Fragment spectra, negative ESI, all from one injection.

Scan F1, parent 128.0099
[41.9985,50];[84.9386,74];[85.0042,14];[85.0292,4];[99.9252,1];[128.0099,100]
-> The ion is C3H2N3O3-. It comes off at 415 s. Energy setting: 30.

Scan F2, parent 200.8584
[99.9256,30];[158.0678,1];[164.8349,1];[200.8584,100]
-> Likely inorganic or metal-containing ion. This scan alone may not settle the call. Estimated probability 0.74. It comes off at 416 s. Energy setting: 30.

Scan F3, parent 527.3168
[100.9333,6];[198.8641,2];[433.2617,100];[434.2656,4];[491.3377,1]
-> Candidate ion formulas, none certain: C26H48N4O3PS- (70% of fragment height). It comes off at 416 s. Energy setting: 30.

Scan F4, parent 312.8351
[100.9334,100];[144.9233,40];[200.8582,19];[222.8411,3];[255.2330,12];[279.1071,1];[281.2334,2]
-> Likely inorganic or metal-containing ion. Estimated probability 0.80. It comes off at 416 s. Energy setting: 30.

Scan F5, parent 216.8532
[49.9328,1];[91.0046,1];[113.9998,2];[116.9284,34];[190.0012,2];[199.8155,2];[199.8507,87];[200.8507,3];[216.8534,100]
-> Likely inorganic or metal-containing ion. Estimated probability 0.80. It comes off at 416 s. Energy setting: 30.

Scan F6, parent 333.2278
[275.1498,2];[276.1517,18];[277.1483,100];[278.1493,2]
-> The ion is C17H33O6-. This scan alone may not settle the call. Some main peaks are unassigned, so the spectrum may be mixed. It comes off at 416 s. Energy setting: 30.

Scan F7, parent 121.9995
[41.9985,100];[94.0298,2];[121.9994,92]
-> Ion formula probably C4N3O2-. It comes off at 416 s. Energy setting: 30.

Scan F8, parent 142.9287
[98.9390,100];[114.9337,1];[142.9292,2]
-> Likely inorganic or metal-containing ion. This scan alone may not settle the call. Estimated probability 0.78. It comes off at 417 s. Energy setting: 30.

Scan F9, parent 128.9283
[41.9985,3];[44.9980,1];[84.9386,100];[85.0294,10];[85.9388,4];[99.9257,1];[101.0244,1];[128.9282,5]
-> Likely inorganic or metal-containing ion. Estimated probability 0.80. It comes off at 417 s. Energy setting: 30.

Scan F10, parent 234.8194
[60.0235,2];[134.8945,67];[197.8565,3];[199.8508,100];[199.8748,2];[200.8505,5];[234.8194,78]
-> Likely inorganic or metal-containing ion. Estimated probability 0.80. It comes off at 417 s. Energy setting: 30.

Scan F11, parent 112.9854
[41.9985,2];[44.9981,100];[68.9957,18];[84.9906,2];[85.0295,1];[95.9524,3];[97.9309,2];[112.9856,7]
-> Ion formula probably C2F3O2-. Some main peaks are unassigned, so the spectrum may be mixed. It comes off at 417 s. Energy setting: 30.

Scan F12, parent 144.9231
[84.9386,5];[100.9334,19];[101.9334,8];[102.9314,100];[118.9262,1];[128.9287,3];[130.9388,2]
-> Likely inorganic or metal-containing ion. Estimated probability 0.80. It comes off at 418 s. Energy setting: 30.

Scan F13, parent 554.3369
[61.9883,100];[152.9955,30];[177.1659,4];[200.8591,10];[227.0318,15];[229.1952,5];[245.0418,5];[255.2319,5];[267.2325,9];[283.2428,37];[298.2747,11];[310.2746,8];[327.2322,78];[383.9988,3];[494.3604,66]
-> Candidate ion formulas, none certain: C26H54NO7P2- (86% of fragment height). Under C26H54NO7P2-: peaks explained: 310.2746 C19H36NO2-, 298.2747 C18H36NO2-, 283.2428 C21H31-, 267.2325 C17H31O2-, 255.2319 C16H31O2-, 229.1952 C17H25-. It comes off at 418 s. Energy setting: 30.

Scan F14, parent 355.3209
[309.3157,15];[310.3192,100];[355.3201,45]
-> Ion formula probably C22H43O3-. Some main peaks are unassigned, so the spectrum may be mixed. It comes off at 418 s. Energy setting: 30.

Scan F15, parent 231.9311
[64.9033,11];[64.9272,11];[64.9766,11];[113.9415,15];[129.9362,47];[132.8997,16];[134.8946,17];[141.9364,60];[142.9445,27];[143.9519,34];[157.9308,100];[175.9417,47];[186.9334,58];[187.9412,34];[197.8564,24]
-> Likely inorganic or metal-containing ion. Estimated probability 0.80. It comes off at 418 s. Energy setting: 30.

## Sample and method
Sample origin: Mus musculus
Mass spectrometer: Thermo Orbitrap Exploris 120
Preparation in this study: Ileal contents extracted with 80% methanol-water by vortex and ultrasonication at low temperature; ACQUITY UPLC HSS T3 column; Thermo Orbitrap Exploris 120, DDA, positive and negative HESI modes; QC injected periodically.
Material: ileal contents
Extract: 80% methanol-water
Time: 8 weeks
Dose: 0 mg/kg
Strain: C57BL/6J
Treatment: saline control (gavage)
Project: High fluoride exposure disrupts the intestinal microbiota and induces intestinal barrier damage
